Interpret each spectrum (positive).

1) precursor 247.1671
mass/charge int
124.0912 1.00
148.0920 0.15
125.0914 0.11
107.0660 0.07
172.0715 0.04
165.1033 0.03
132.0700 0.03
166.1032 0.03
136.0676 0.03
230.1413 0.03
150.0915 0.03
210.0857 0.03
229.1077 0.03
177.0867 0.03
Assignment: Best ion formula, uncertain: C12H19N6+. Another ion of the same compound would help confirm this. Much of the strong signal is not assigned to this ion. Retention 12.2 min.

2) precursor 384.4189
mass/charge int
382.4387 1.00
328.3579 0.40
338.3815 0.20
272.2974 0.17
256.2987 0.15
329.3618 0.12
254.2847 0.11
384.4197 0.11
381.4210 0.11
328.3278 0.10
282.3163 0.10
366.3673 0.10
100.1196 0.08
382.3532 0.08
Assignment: Best ion formula, uncertain: C25H54NO+. Retention 12.1 min.

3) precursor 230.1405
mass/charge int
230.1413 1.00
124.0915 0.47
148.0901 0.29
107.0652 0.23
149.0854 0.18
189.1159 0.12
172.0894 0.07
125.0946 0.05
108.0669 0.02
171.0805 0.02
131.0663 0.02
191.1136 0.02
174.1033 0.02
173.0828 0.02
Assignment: The ion is C12H16N5+. This scan alone may not settle the call. Much of the strong signal is not assigned to this ion. Retention 12.3 min.

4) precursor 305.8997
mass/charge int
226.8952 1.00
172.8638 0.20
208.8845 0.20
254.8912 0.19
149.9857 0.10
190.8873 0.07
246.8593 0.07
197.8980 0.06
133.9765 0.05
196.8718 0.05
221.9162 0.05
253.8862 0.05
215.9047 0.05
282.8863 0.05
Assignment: Reads as inorganic or metal-containing ion. This scan alone may not settle the call. Confidence 0.75. Retention 12.5 min.

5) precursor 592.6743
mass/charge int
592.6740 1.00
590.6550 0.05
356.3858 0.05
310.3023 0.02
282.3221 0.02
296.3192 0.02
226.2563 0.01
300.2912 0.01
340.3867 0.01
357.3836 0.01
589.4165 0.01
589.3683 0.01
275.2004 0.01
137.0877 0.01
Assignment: The ion is C41H86N+. This scan alone may not settle the call. Retention 12.0 min.

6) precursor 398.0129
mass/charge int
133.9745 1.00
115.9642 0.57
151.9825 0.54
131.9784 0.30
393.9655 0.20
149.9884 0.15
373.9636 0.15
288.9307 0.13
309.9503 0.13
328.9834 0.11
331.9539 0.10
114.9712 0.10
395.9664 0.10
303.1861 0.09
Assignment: Reads as inorganic or metal-containing ion. Confidence 0.80. Retention 12.9 min.

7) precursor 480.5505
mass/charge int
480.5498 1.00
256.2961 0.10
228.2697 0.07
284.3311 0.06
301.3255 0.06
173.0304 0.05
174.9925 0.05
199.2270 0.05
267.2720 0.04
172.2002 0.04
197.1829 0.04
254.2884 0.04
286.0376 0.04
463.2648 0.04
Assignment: Best ion formula, uncertain: C33H70N+. This scan alone may not settle the call. Retention 11.7 min.

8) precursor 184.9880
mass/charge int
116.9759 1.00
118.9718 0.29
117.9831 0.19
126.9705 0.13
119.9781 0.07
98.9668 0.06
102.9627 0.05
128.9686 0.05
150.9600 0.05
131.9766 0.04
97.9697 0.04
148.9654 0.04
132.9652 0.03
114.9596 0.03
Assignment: Reads as inorganic or metal-containing ion. Confidence 0.80. Retention 12.4 min.

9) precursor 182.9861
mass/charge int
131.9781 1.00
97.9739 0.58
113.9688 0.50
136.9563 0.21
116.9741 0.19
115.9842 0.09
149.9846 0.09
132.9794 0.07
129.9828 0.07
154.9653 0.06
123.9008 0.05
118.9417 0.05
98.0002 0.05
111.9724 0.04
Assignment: Reads as inorganic or metal-containing ion. Confidence 0.80. Retention 12.6 min.

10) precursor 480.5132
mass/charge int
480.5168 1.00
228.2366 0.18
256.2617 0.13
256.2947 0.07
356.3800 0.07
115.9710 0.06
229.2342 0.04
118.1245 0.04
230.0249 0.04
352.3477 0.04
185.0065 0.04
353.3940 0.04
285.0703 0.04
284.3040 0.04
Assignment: Best ion formula, uncertain: C32H66NO+. This scan alone may not settle the call. Retention 11.6 min.

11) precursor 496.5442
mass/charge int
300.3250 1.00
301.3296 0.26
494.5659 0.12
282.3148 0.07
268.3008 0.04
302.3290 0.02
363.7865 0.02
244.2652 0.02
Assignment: The ion is C33H70NO+. This scan alone may not settle the call. Retention 12.0 min.

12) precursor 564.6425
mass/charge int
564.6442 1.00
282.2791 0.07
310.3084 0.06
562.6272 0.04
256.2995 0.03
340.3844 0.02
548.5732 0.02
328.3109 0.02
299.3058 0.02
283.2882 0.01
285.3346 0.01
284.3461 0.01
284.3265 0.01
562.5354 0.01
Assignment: Best ion formula, uncertain: C39H82N+. Retention 11.7 min.

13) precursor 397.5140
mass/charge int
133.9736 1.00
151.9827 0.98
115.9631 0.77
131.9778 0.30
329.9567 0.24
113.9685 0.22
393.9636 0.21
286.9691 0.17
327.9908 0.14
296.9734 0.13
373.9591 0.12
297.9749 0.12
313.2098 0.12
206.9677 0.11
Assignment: Reads as inorganic or metal-containing ion. This scan alone may not settle the call. Confidence 0.78. Retention 12.9 min.

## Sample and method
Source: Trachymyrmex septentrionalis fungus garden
MS platform: maXis
Extract: dichloromethane:methanol 2:1
Material: fungus garden
Time: day 4
Treatment: untreated (dry)
Study: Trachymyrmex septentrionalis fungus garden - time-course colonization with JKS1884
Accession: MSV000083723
